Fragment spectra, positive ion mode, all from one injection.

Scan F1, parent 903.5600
strong (>30%): 460.2249 [C27H30N3O4+] 520.2444 [C29H34N3O6+] 903.5605 [C55H75N4O7+ (precursor)] 606.2825 492.2542 [C33H34NO3+] 519.2387 461.2278 581.2510
medium (5-30%): 582.2554 505.2325 459.2256 [C23H31N4O6+] 493.2654 635.2950 607.2972 [C38H41NO6+•] 521.2550 575.2712 576.2789 [C37H38NO5+] 198.9758 886.5770 305.9842 473.2396 [C24H33N4O6+] 547.2828 [C32H39N2O6+] 593.2798 [C35H37N4O5+] 713.7210 231.1797 472.9036
Assignment: Ion C55H75N4O7+, likely [M+H]+ of C55H74N4O7; structure open. Likely class: Tetrapyrroles and derivatives. This scan alone may not settle the call. Eluted at 7.1 min.
Candidates for C55H74N4O7 [M+H]+, with the chance of each: 0.15 C=Cc1c(C)c2cc3nc(c4c5nc(cc6[nH]c(cc1[nH]2)c(C)c6CC)C(C)=C5C(=O)OC4(O)C(=O)OC)C(CCC(=O)OCC=C(C)CCCC(C)CCCC(C)CCCC(C)C)C3C | 0.03 C=Cc1c(C)c2cc3nc(c4c5nc(cc6[nH]c(cc1[nH]2)c(C)c6CC)C(C)=C5C1(O)OOC41C(=O)OC)C(CCC(=O)OCC=C(C)CCCC(C)CCCC(C)CCCC(C)C)C3C | 0.82 none of these

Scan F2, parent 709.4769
strong (>30%): 134.9817 [CH5NaO4P+] 597.4839 598.4883
medium (5-30%): 95.0859 [C7H11+] 575.5014 [C35H68NaO4+] 81.0712 596.4703 599.4973 576.5193 109.1025 83.0869 79.0555 93.0712
weak (<5%): 453.2438 97.1018 123.1183 121.1025 551.3315 595.4803 85.1023 383.1475
Assignment: Ion C38H71NaO8P+, likely [M+Na]+ of C38H71O8P; structure open. This scan alone may not settle the call. Eluted at 7.1 min.
Candidates for C38H71O8P [M+Na]+, with the chance of each: 0.16 CCCCCC=CCC=CCCCCCCCC(=O)OC(COC(=O)CCCCCCCCCCCCCCC)COP(=O)(O)OC | 0.04 CCCCCCC=CCC=CCCCCCCCC(=O)OC(COC(=O)CCCCCCCCCCCCCC)COP(=O)(O)OC | 0.03 CCCCC=CCC=CCCCCCCCC(=O)OC(COC(=O)CCCCCCCCCCCCCCCC)COP(=O)(O)OC | 0.03 CCCCCC=CCC=CCCCCCCCCCC(=O)OC(COC(=O)CCCCCCCCCCCCC)COP(=O)(O)OC | 0.03 CCCCCC=CCC=CCCCCCCCC(=O)OCC(COP(=O)(O)OC)OC(=O)CCCCCCCCCCCCCCC (in silico) | 0.71 none of these

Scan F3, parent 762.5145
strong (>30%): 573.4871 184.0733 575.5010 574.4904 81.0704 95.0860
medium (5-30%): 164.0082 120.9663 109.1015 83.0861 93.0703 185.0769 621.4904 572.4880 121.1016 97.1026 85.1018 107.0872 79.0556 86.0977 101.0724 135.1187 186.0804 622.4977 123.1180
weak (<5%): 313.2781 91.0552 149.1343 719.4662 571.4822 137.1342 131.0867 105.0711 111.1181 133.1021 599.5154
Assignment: Fragments with one fitting formula: 121.1016 C9H13+, 109.1015 C8H13+, 95.0860 C7H11+, 93.0703 C7H9+, 85.1018 C6H13+, 83.0861 C6H11+, 81.0704 C6H9+. Eluted at 7.1 min.

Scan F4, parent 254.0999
strong (>30%): 172.0968 [C8H14NO3+ loss of C2H3NaO2] 87.0446 [C4H7O2+]
medium (5-30%): 254.0995 [C10H17NNaO5+ (precursor)] 173.1004 186.1124 [C9H16NO3+ loss of CHNaO2] 194.0788 [C8H13NNaO3+ loss of C2H4O2]
weak (<5%): 101.0601 [C5H9O2+] 86.0607 88.0480
Assignment: [M+Na]+ of C10H17NO5; best candidate, uncertain: 2-[acetyl(2-acetyloxyethyl)amino]ethyl acetate, CC(=O)OCCN(CCOC(C)=O)C(C)=O. Eluted at 7.1 min.
Candidates for C10H17NO5 [M+Na]+, with the chance of each: 0.65 2-[acetyl(2-acetyloxyethyl)amino]ethyl acetate, CC(=O)OCCN(CCOC(C)=O)C(C)=O | 0.35 none of these

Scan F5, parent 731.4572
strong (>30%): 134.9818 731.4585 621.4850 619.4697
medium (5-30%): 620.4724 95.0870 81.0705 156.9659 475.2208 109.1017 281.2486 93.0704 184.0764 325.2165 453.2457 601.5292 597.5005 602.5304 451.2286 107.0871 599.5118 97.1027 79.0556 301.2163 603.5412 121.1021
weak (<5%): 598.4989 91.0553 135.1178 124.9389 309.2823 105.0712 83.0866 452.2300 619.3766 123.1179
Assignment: Fragments with one fitting formula: 121.1021 C9H13+, 109.1017 C8H13+, 93.0704 C7H9+, 81.0705 C6H9+. Eluted at 7.1 min.

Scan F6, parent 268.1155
strong (>30%): 186.1124 [C9H16NO3+ loss of C2H3NaO2] 172.0967 [C8H14NO3+ loss of C3H5NaO2] 101.0601 [C5H9O2+] 87.0446 [C4H7O2+]
medium (5-30%): 187.1161 173.1006 208.0945 [C9H15NNaO3+ loss of C2H4O2] 90.9781
weak (<5%): 98.9858 194.0818 [C10H12NO3+ loss of CH7NaO2]
Assignment: Ion C11H19NNaO5+, likely [M+Na]+ of C11H19NO5; structure open. Another ion of the same compound would help confirm this. Eluted at 7.1 min.

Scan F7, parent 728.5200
strong (>30%): 599.5026 [C39H67O4+] 600.5067 81.0705 [C6H9+] 95.0860 [C7H11+]
medium (5-30%): 109.1016 [C8H13+] 93.0704 [C7H9+] 601.5137 598.4916 169.0261 [C4H10O5P+] 121.1014 [C9H13+] 79.0548 [C6H7+] 107.0859 [C8H11+] 123.1171 [C9H15+] 83.0869 156.9659 473.2055 135.1170 [C10H15+] 451.2299 133.1029 147.1189 119.0870 97.1026 263.2409 134.9837 [C3H4O4P+] 163.1506 105.0714 91.0556 149.1342 137.1340 323.2009 [C22H27O2+] 301.2165 [C20H29O2+]
weak (<5%): 113.0011 [CH6O4P+] 617.4702 [C38H66O4P+] 337.2786 184.0753 175.1497
Assignment: [M+NH4]+ of C40H71O8P; probably CCCCCC=CCC=CCCCCCCCC(=O)OCC(COP(=O)(O)OC)OC(=O)CCCCCCCC=CCC=CCCCCC or a near isomer. Eluted at 7.1 min.
Candidates for C40H71O8P [M+NH4]+, with the chance of each: 0.71 CCCCCC=CCC=CCCCCCCCC(=O)OCC(COP(=O)(O)OC)OC(=O)CCCCCCCC=CCC=CCCCCC | 0.03 CCC=CCC=CCC=CCCCCCCCCCC(=O)OC(COC(=O)CCCCCCCC=CCCCCCC)COP(=O)(O)OC | 0.26 none of these

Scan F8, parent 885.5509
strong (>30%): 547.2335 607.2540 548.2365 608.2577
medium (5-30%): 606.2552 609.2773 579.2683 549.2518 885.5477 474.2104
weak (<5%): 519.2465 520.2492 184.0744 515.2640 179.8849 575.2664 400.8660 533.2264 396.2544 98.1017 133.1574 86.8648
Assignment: Tentative composition C55H73N4O6+. This scan alone may not settle the call. Eluted at 7.2 min.

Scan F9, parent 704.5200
strong (>30%): 575.5023 576.5062
medium (5-30%): 95.0860 [C7H11+] 81.0705 [C6H9+] 109.1015 [C8H13+] 83.0862 [C6H11+] 574.4932 85.1017 [C6H13+] 123.1171 [C9H15+] 169.0284 577.5108 121.1028 593.4547 [C32H66O7P+] 439.2126 495.2744 97.1027 135.1186 93.0713 134.9835 137.1340 239.2411
weak (<5%): 79.0556 551.3389 263.2408 107.0871 383.1463 607.3995 133.1021 113.0010 147.1187 313.2774
Assignment: Composition C38H75NO8P+; not identified further. Likely class: Glycerophospholipids. Eluted at 7.2 min.

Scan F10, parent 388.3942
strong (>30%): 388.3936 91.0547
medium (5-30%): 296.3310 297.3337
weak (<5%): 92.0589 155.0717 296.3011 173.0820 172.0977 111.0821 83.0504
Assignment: Candidate ion formulas, none certain: C27H50N+ (score 0.88, explains 48%). If C27H50N+: assigned ions: 296.3310 C20H42N+, 91.0547 C7H7+. Eluted at 7.2 min.

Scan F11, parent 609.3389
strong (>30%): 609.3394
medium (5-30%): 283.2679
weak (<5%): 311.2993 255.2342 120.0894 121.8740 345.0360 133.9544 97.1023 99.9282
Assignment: Tentative composition C34H50NaO8+. This scan alone may not settle the call. Eluted at 7.2 min.

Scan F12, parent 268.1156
strong (>30%): 186.1124 [C9H16NO3+ loss of C2H3NaO2] 172.0967 [C8H14NO3+ loss of C3H5NaO2] 101.0601 [C5H9O2+] 87.0446 [C4H7O2+]
medium (5-30%): 187.1158 90.9781 98.9857 208.0973 [C11H14NO3+ loss of H5NaO2] 173.1025
weak (<5%): 194.0821
Assignment: Ion C11H19NNaO5+, likely [M+Na]+ of C11H19NO5; structure open. Another ion of the same compound would help confirm this. Eluted at 7.2 min.

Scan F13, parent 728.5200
strong (>30%): 599.5026 [C39H67O4+] 600.5066 81.0705 [C6H9+] 95.0860 [C7H11+]
medium (5-30%): 93.0704 [C7H9+] 109.1014 [C8H13+] 601.5131 121.1015 [C9H13+] 169.0259 [C4H10O5P+] 156.9637 473.2038 123.1172 [C9H15+] 107.0871 83.0862 [C6H11+] 598.4904 79.0550 [C6H7+] 451.2238 133.1018 [C10H13+] 263.2415 135.1186 97.1026 301.2170 [C20H29O2+] 119.0870 323.2026 [C22H27O2+] 147.1190 105.0715 184.0754 [C12H10NO+] 113.0011 [CH6O4P+]
weak (<5%): 91.0554 [C7H7+] 196.9966 163.1496 [C12H19+] 161.1344 573.4974 337.2788 447.3532 137.1336
Assignment: [M+NH4]+ of C40H71O8P; probably CCCCCC=CCC=CCCCCCCCC(=O)OCC(COP(=O)(O)OC)OC(=O)CCCCCCCC=CCC=CCCCCC or a near isomer. Eluted at 7.2 min.
Candidates for C40H71O8P [M+NH4]+, with the chance of each: 0.71 CCCCCC=CCC=CCCCCCCCC(=O)OCC(COP(=O)(O)OC)OC(=O)CCCCCCCC=CCC=CCCCCC | 0.03 CCC=CCC=CCC=CCCCCCCCCCC(=O)OC(COC(=O)CCCCCCCC=CCCCCCC)COP(=O)(O)OC | 0.26 none of these

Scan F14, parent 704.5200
strong (>30%): 575.5023 576.5066 95.0860 [C7H11+]
medium (5-30%): 81.0705 [C6H9+] 109.1015 [C8H13+] 169.0260 [C4H10O5P+] 83.0869 123.1172 [C9H15+] 577.5131 85.1018 [C6H13+] 574.4949 593.4666 93.0713 121.1027 439.2108 134.9835 263.2406 79.0556 133.1030
weak (<5%): 607.3989 495.2749 97.1026 551.3380 313.2769 107.0867 383.1464 137.1340 239.2394 135.1177 175.1503 113.0011 149.1335
Assignment: Composition C38H75NO8P+; not identified further. Eluted at 7.3 min.

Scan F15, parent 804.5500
strong (>30%): 146.9818 [C2H5NaO4P+] 86.0970 [C5H12N+] 621.4851
medium (5-30%): 745.4791 [C41H71NaO8P+ loss of C3H9N] 804.5447 [C44H80NNaO8P+ (precursor)] 622.4862 746.4827 81.0713 95.0870 599.5162 623.5071 [C41H67O4+] 747.5045
weak (<5%): 184.0753 109.1026 121.1022 97.1025
Assignment: Tentatively the lipid PC 36:4 (C44H80NO8P, [M+Na]+). Eluted at 7.3 min.

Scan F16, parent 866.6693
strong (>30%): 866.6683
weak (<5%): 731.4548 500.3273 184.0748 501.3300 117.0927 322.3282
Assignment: Tentative composition C48H93NNaO10+. This scan alone may not settle the call. Eluted at 7.3 min.

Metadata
Instrument: Q-Exactive
Study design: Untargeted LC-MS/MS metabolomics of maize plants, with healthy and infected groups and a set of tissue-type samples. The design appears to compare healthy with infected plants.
Method: Q-Exactive LC-MS/MS
Run type: blank
Project: 3D-Maize I
Keywords: Maize, Metabolomics, LC-MS/MS
